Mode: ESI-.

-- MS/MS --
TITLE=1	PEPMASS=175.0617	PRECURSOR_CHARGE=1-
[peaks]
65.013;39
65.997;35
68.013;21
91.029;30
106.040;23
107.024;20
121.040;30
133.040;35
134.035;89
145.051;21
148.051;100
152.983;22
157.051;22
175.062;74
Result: Ranked ion formulas (unconfirmed): C8H7N4O- 0.54. Assuming C8H7N4O-: peaks explained: 157.051 C8H5N4-, 148.051 C7H6N3O-, 145.051 C7H5N4-, 134.035 C6H4N3O-, 133.040 C7H5N2O-, 121.040 C6H5N2O-, 107.024 C5H3N2O-, 106.040 C5H4N3-, 91.029 C5H3N2-, 68.013 C3H2NO-, 65.997 C3NO-, 65.013 C3HN2-. It comes off at 24.0 min. Collision energy 35.

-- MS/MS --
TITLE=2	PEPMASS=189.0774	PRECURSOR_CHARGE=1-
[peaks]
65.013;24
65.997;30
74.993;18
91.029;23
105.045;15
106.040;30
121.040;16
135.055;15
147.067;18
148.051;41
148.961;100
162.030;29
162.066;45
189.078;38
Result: Best ion formula, uncertain: C8H13O5-. This scan alone may not settle the call. Some main peaks are unassigned, so the spectrum may be mixed. It comes off at 23.9 min. Collision energy 35.

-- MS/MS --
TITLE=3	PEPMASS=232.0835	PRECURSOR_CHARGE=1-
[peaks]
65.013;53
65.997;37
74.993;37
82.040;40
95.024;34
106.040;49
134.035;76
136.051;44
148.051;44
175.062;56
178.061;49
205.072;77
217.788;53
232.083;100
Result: Best ion formula, uncertain: C10H10N5O2-. Confidence 0.55. It comes off at 24.0 min. Collision energy 35.
Peak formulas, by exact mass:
- m/z 65.013 C3HN2- (loss of C7H9N3O2)
- m/z 65.997 C3NO- (loss of C7H10N4O)
- m/z 82.040 C3H4N3- (loss of C7H6N2O2)
- m/z 95.024 C4H3N2O- (loss of C6H7N3O)
- m/z 106.040 C5H4N3- (loss of C5H6N2O2)
- m/z 134.035 C6H4N3O- (loss of C4H6N2O)
- m/z 136.051 C6H6N3O- (loss of C4H4N2O)
- m/z 148.051 C7H6N3O- (loss of C3H4N2O)
- m/z 178.061 C8H8N3O2- (loss of C2H2N2)
- m/z 205.072 C9H9N4O2- (loss of HCN)
- m/z 232.083 precursor

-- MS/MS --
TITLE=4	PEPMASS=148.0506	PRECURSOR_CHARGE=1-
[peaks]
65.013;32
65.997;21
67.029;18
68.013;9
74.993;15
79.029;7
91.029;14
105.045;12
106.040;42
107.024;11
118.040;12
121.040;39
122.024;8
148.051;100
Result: Best ion formula, uncertain: C7H6N3O-. The call may need more than this one scan. Confidence 0.73. It comes off at 24.3 min. Collision energy 35.
Candidates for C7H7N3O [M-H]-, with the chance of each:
- 0.11 4-amino-6-methyl-2-oxo-1H-pyridine-3-carbonitrile, Cc1cc(N)c(C#N)c(=O)[nH]1
- 0.89 not listed
Peak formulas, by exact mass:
- m/z 65.013 C3HN2- (loss of C4H5NO)
- m/z 65.997 C3NO- (loss of C4H6N2)
- m/z 67.029 C3H3N2- (loss of C4H3NO)
- m/z 68.013 C3H2NO- (loss of C4H4N2)
- m/z 79.029 C4H3N2- (loss of C3H3NO)
- m/z 91.029 C5H3N2- (loss of C2H3NO)
- m/z 105.045 C6H5N2- (loss of HNCO)
- m/z 106.040 C5H4N3- (loss of C2H2O)
- m/z 107.024 C5H3N2O- (loss of C2H3N)
- m/z 118.040 C6H4N3- (loss of CH2O)
- m/z 121.040 C6H5N2O- (loss of HCN)
- m/z 148.051 precursor

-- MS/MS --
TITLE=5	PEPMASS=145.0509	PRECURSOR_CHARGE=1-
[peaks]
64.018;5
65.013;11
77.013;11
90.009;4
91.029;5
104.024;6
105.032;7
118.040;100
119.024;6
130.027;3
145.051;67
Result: Likely formula C7H6N4 ([M-H]-, ion C7H5N4-). Confidence 0.79. It comes off at 23.8 min. Collision energy 35.
Peak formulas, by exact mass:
- m/z 64.018 C4H2N- (loss of C3H3N3)
- m/z 65.013 C3HN2- (loss of C4H4N2)
- m/z 77.013 C4HN2- (loss of C3H4N2)
- m/z 91.029 C5H3N2- (loss of C2H2N2)
- m/z 118.040 C6H4N3- (loss of HCN)
- m/z 145.051 precursor

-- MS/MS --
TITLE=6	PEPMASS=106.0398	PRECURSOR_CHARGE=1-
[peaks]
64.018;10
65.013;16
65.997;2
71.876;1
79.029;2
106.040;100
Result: Mass differences fit HCN to 79.029. Low-mass fragments fit 79.029 C4H3N2-. It comes off at 23.9 min. Collision energy 35.

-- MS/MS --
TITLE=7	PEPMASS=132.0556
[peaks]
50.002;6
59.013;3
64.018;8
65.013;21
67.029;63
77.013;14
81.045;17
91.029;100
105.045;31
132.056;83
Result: Best ion formula, uncertain: C7H6N3-. The call may need more than this one scan. Confidence 0.68. It comes off at 24.2 min. Collision energy 35.
Peak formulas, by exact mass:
- m/z 50.002 C3N- (loss of C4H6N2)
- m/z 64.018 C4H2N- (loss of C3H4N2)
- m/z 65.013 C3HN2- (loss of C4H5N)
- m/z 67.029 C3H3N2- (loss of C4H3N)
- m/z 77.013 C4HN2- (loss of C3H5N)
- m/z 91.029 C5H3N2- (loss of C2H3N)
- m/z 105.045 C6H5N2- (loss of HCN)
- m/z 132.056 precursor

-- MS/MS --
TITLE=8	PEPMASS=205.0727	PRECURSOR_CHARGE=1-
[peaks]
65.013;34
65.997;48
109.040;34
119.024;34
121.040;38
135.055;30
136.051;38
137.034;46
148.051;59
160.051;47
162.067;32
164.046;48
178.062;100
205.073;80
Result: Best ion formula, uncertain: C9H9N4O2-. This ion alone may not settle the call. Confidence 0.66. It comes off at 24.0 min. Collision energy 35.
Peak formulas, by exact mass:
- m/z 65.013 C3HN2- (loss of C6H8N2O2)
- m/z 65.997 C3NO- (loss of C6H9N3O)
- m/z 109.040 C5H5N2O- (loss of C4H4N2O)
- m/z 121.040 C6H5N2O- (loss of C3H4N2O)
- m/z 135.055 C7H7N2O- (loss of C2H2N2O)
- m/z 136.051 C6H6N3O- (loss of C3H3NO)
- m/z 137.034 C6H5N2O2- (loss of C3H4N2)
- m/z 148.051 C7H6N3O- (loss of C2H3NO)
- m/z 160.051 C8H6N3O- (loss of CH3NO)
- m/z 162.067 C8H8N3O- (loss of HNCO)
- m/z 164.046 C7H6N3O2- (loss of C2H3N)
- m/z 178.062 C8H8N3O2- (loss of HCN)
- m/z 205.073 precursor

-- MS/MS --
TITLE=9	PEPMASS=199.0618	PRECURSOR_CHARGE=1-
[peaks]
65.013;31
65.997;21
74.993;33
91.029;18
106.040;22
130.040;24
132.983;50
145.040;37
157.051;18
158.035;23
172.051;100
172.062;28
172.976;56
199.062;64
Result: Mass differences fit C2H2O to 157.051. Low-mass fragments fit 91.029 C5H3N2-. It comes off at 23.9 min. Collision energy 35.

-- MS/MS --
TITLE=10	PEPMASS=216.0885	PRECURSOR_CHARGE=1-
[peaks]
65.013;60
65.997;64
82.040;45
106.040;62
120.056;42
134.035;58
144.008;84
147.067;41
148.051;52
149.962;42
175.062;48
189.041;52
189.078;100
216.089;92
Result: Best ion formula, uncertain: C10H10N5O-. This scan alone may not settle the call. Confidence 0.74. It comes off at 23.8 min. Collision energy 35.
Peak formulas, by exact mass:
- m/z 65.013 C3HN2- (loss of C7H9N3O)
- m/z 65.997 C3NO- (loss of C7H10N4)
- m/z 82.040 C3H4N3- (loss of C7H6N2O)
- m/z 106.040 C5H4N3- (loss of C5H6N2O)
- m/z 120.056 C6H6N3- (loss of C4H4N2O)
- m/z 134.035 C6H4N3O- (loss of C4H6N2)
- m/z 147.067 C7H7N4- (loss of C3H3NO)
- m/z 148.051 C7H6N3O- (loss of C3H4N2)
- m/z 175.062 C8H7N4O- (loss of C2H3N)
- m/z 189.078 C9H9N4O- (loss of HCN)
- m/z 216.089 precursor

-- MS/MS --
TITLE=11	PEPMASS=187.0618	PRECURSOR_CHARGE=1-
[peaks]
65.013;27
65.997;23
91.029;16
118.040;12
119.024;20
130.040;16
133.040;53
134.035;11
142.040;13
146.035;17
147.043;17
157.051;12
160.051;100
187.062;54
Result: Best ion formula, uncertain: C9H7N4O-. This ion alone may not settle the call. Confidence 0.74. It comes off at 24.3 min. Collision energy 35.
Peak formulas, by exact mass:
- m/z 65.013 C3HN2- (loss of C6H6N2O)
- m/z 65.997 C3NO- (loss of C6H7N3)
- m/z 91.029 C5H3N2- (loss of C4H4N2O)
- m/z 118.040 C6H4N3- (loss of C3H3NO)
- m/z 130.040 C7H4N3- (loss of C2H3NO)
- m/z 133.040 C7H5N2O- (loss of C2H2N2)
- m/z 134.035 C6H4N3O- (loss of C3H3N)
- m/z 146.035 C7H4N3O- (loss of C2H3N)
- m/z 147.043 C7H5N3O-•
- m/z 157.051 C8H5N4- (loss of CH2O)
- m/z 160.051 C8H6N3O- (loss of HCN)
- m/z 187.062 precursor

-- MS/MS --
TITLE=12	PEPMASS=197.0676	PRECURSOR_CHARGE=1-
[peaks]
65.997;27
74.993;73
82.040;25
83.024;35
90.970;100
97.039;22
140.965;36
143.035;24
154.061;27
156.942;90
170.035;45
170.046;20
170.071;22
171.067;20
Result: Mass differences fit HNCO to 154.061, 3 H2O to 143.035. Low-mass fragments fit 97.039 C4H5N2O-, 83.024 C3H3N2O-. It comes off at 24.3 min. Collision energy 35.

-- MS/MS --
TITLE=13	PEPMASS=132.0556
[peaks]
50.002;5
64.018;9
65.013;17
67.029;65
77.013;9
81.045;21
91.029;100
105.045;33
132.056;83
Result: Best ion formula, uncertain: C7H6N3-. The call may need more than this one scan. Confidence 0.75. It comes off at 23.9 min. Collision energy 35.
Peak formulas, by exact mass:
- m/z 50.002 C3N- (loss of C4H6N2)
- m/z 64.018 C4H2N- (loss of C3H4N2)
- m/z 65.013 C3HN2- (loss of C4H5N)
- m/z 67.029 C3H3N2- (loss of C4H3N)
- m/z 77.013 C4HN2- (loss of C3H5N)
- m/z 91.029 C5H3N2- (loss of C2H3N)
- m/z 105.045 C6H5N2- (loss of HCN)
- m/z 132.056 precursor

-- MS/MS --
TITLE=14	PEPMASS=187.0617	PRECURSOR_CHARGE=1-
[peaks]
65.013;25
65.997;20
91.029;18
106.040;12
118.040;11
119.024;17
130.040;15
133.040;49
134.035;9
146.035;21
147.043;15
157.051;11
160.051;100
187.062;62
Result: Ranked ion formulas (unconfirmed): C9H7N4O- 0.37. Low-mass fragments fit 91.029 C5H3N2-. It comes off at 23.9 min. Collision energy 35.

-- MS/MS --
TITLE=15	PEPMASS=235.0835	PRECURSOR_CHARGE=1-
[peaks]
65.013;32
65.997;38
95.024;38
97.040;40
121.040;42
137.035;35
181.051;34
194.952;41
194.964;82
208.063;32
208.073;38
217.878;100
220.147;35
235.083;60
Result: Best ion formula, uncertain: C10H11N4O3-. Confidence 0.53. It comes off at 23.9 min. Collision energy 35.
Peak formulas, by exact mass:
- m/z 65.013 C3HN2- (loss of C7H10N2O3)
- m/z 65.997 C3NO- (loss of C7H11N3O2)
- m/z 95.024 C4H3N2O- (loss of C6H8N2O2)
- m/z 97.040 C4H5N2O- (loss of C6H6N2O2)
- m/z 121.040 C6H5N2O- (loss of C4H6N2O2)
- m/z 137.035 C6H5N2O2- (loss of C4H6N2O)
- m/z 235.083 precursor

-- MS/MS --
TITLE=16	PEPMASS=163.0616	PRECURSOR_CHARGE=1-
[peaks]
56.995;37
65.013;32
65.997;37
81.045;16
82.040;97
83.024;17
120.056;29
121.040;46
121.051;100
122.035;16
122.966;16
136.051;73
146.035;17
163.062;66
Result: Best ion formula, uncertain: C7H7N4O-. The call may need more than this one scan. Confidence 0.79. It comes off at 23.9 min. Collision energy 35.
Candidates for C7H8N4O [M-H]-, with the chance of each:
- 0.07 2,5-dimethyl-1H-[1,2,4]triazolo[1,5-a]pyrimidin-7-one, Cc1cc(=O)n2[nH]c(C)nc2n1
- 0.03 N-(4-cyano-1-methylpyrazol-5-yl)acetamide, CC(=O)Nc1c(C#N)cnn1C
- 0.90 not listed
Peak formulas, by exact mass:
- m/z 65.013 C3HN2- (loss of C4H6N2O)
- m/z 65.997 C3NO- (loss of C4H7N3)
- m/z 81.045 C4H5N2- (loss of C3H2N2O)
- m/z 82.040 C3H4N3- (loss of C4H3NO)
- m/z 83.024 C3H3N2O- (loss of C4H4N2)
- m/z 120.056 C6H6N3- (loss of HNCO)
- m/z 121.040 C6H5N2O- (loss of CH2N2)
- m/z 121.051 C5H5N4- (loss of C2H2O)
- m/z 122.035 C5H4N3O- (loss of C2H3N)
- m/z 136.051 C6H6N3O- (loss of HCN)
- m/z 146.035 C7H4N3O- (loss of NH3)
- m/z 163.062 precursor

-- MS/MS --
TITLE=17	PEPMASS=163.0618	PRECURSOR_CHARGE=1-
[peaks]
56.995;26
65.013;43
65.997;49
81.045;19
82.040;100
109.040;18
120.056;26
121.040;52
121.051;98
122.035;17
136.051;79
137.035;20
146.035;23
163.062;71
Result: Best ion formula, uncertain: C7H7N4O-. The call may need more than this one scan. Confidence 0.77. It comes off at 24.3 min. Collision energy 35.
Candidates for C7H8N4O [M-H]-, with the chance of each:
- 0.07 2,5-dimethyl-1H-[1,2,4]triazolo[1,5-a]pyrimidin-7-one, Cc1cc(=O)n2[nH]c(C)nc2n1
- 0.03 N-(4-cyano-1-methylpyrazol-5-yl)acetamide, CC(=O)Nc1c(C#N)cnn1C
- 0.90 not listed
Peak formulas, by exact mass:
- m/z 65.013 C3HN2- (loss of C4H6N2O)
- m/z 65.997 C3NO- (loss of C4H7N3)
- m/z 81.045 C4H5N2- (loss of C3H2N2O)
- m/z 82.040 C3H4N3- (loss of C4H3NO)
- m/z 109.040 C5H5N2O- (loss of C2H2N2)
- m/z 120.056 C6H6N3- (loss of HNCO)
- m/z 121.040 C6H5N2O- (loss of CH2N2)
- m/z 121.051 C5H5N4- (loss of C2H2O)
- m/z 122.035 C5H4N3O- (loss of C2H3N)
- m/z 136.051 C6H6N3O- (loss of HCN)
- m/z 146.035 C7H4N3O- (loss of NH3)
- m/z 163.062 precursor

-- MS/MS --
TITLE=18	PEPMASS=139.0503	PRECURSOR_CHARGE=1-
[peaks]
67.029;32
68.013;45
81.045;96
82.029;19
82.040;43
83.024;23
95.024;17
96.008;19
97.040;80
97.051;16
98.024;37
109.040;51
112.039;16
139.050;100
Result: Ranked ion formulas (unconfirmed): C6H7N2O2- 0.86. Assuming C6H7N2O2-: fragments: 112.039 C5H6NO2-, 109.040 C5H5N2O-, 98.024 C4H4NO2-, 97.040 C4H5N2O-, 96.008 C4H2NO2-, 95.024 C4H3N2O-, 83.024 C3H3N2O-, 82.029 C4H4NO-, 81.045 C4H5N2-, 68.013 C3H2NO-, 67.029 C3H3N2-. Mass differences fit HCN to 112.039, CH2O to 109.040, C2H2O to 97.040. It comes off at 24.2 min. Collision energy 35.

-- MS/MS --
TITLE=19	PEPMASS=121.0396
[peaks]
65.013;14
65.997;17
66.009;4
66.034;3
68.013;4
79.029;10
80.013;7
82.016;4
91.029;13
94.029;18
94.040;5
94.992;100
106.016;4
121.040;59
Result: Mass differences fit HCN to 94.029, CH2O to 91.029. Low-mass fragments fit 91.029 C5H3N2-, 80.013 C4H2NO-, 79.029 C4H3N2-. It comes off at 24.2 min. Collision energy 35.

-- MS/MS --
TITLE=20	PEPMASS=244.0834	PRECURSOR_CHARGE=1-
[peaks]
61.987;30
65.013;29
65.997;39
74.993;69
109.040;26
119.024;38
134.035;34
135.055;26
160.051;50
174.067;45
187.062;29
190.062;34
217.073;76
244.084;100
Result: Low-mass fragments fit 109.040 C5H5N2O-. It comes off at 24.0 min. Collision energy 35.

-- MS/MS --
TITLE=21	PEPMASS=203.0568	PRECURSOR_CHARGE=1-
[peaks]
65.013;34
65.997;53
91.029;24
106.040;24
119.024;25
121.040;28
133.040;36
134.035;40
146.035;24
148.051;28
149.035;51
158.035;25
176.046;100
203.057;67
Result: Ranked ion formulas (unconfirmed): C9H7N4O2- 0.79. Assuming C9H7N4O2-: fragment formulas: 176.046 C8H6N3O2-, 149.035 C7H5N2O2-, 148.051 C7H6N3O-, 146.035 C7H4N3O-, 134.035 C6H4N3O-, 133.040 C7H5N2O-, 121.040 C6H5N2O-, 106.040 C5H4N3-, 91.029 C5H3N2-, 65.997 C3NO-, 65.013 C3HN2-. It comes off at 24.0 min. Collision energy 35.

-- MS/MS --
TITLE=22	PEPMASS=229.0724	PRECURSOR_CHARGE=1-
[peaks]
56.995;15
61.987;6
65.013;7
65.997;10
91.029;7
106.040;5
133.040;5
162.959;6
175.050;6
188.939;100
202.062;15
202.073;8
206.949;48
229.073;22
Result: Low-mass fragments fit 91.029 C5H3N2-. It comes off at 24.0 min. Collision energy 35.

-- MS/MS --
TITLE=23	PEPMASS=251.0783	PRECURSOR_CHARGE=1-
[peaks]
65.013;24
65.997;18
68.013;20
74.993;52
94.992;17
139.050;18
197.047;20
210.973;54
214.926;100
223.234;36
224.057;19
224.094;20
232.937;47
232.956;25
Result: Low-mass fragments fit 68.013 C3H2NO-. It comes off at 23.9 min. Collision energy 35.

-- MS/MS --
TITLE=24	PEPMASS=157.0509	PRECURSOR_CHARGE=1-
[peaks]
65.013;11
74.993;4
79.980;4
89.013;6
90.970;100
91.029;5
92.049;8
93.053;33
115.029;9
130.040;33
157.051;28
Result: Best ion formula, uncertain: C7H9O4-. This ion alone may not settle the call. Some main peaks are unassigned, so the spectrum may be mixed. The spectrum may be mixed. It comes off at 23.8 min. Collision energy 35.

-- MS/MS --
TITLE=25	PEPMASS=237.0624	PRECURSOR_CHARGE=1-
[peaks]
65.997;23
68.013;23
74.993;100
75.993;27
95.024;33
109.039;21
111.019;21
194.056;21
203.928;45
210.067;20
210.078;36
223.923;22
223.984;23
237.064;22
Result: Mass differences fit HNCO to 194.056. Low-mass fragments fit 109.039 C5H5N2O-, 95.024 C4H3N2O-, 68.013 C3H2NO-. It comes off at 24.1 min. Collision energy 35.

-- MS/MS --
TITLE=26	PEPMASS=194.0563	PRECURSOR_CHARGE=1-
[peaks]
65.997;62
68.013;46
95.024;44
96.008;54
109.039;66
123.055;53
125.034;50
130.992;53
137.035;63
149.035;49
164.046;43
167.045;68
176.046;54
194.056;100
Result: Ranked ion formulas (unconfirmed): C8H8N3O3- 0.84. Assuming C8H8N3O3-: main product ions: 176.046 C8H6N3O2-, 167.045 C7H7N2O3-, 164.046 C7H6N3O2-, 149.035 C7H5N2O2-, 137.035 C6H5N2O2-, 125.034 C5H5N2O2-, 123.055 C6H7N2O-, 109.039 C5H5N2O-, 96.008 C4H2NO2-, 95.024 C4H3N2O-, 68.013 C3H2NO-, 65.997 C3NO-. It comes off at 24.3 min. Collision energy 35.

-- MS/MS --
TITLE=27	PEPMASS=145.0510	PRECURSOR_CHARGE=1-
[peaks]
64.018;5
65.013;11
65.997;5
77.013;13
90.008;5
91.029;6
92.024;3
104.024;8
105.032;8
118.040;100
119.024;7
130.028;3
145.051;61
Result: Likely formula C7H6N4 ([M-H]-, ion C7H5N4-). Confidence 0.78. It comes off at 24.2 min. Collision energy 35.
Peak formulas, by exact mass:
- m/z 64.018 C4H2N- (loss of C3H3N3)
- m/z 65.013 C3HN2- (loss of C4H4N2)
- m/z 77.013 C4HN2- (loss of C3H4N2)
- m/z 90.008 C4N3- (loss of C3H5N)
- m/z 91.029 C5H3N2- (loss of C2H2N2)
- m/z 118.040 C6H4N3- (loss of HCN)
- m/z 145.051 precursor

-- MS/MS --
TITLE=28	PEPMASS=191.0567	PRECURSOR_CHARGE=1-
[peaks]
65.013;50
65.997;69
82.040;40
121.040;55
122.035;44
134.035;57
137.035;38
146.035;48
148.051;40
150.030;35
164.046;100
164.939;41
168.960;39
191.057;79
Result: Best ion formula, uncertain: C8H7N4O2-. This ion alone may not settle the call. Confidence 0.78. It comes off at 24.2 min. Collision energy 35.
Peak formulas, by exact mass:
- m/z 65.013 C3HN2- (loss of C5H6N2O2)
- m/z 65.997 C3NO- (loss of C5H7N3O)
- m/z 82.040 C3H4N3- (loss of C5H3NO2)
- m/z 121.040 C6H5N2O- (loss of C2H2N2O)
- m/z 122.035 C5H4N3O- (loss of C3H3NO)
- m/z 134.035 C6H4N3O- (loss of C2H3NO)
- m/z 137.035 C6H5N2O2- (loss of C2H2N2)
- m/z 146.035 C7H4N3O- (loss of CH3NO)
- m/z 148.051 C7H6N3O- (loss of HNCO)
- m/z 150.030 C6H4N3O2- (loss of C2H3N)
- m/z 164.046 C7H6N3O2- (loss of HCN)
- m/z 191.057 precursor

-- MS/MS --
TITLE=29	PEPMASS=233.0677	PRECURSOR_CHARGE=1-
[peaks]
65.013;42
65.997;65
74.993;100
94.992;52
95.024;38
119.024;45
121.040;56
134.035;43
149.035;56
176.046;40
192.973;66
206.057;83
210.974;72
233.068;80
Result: Low-mass fragments fit 95.024 C4H3N2O-. It comes off at 24.2 min. Collision energy 35.

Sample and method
Mass spectrometer: Q Exactive
Study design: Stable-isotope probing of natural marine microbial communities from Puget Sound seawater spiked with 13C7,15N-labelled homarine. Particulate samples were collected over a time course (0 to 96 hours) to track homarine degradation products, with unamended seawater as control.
Material: standard mix of compounds in water
Method: HILIC negative mode DDA
Run type: standard
Sample: chromatography: HILIC; SeQuant ZIC- pHILIC (150 x 2.1mm,5um); sample source: Standards
Dataset: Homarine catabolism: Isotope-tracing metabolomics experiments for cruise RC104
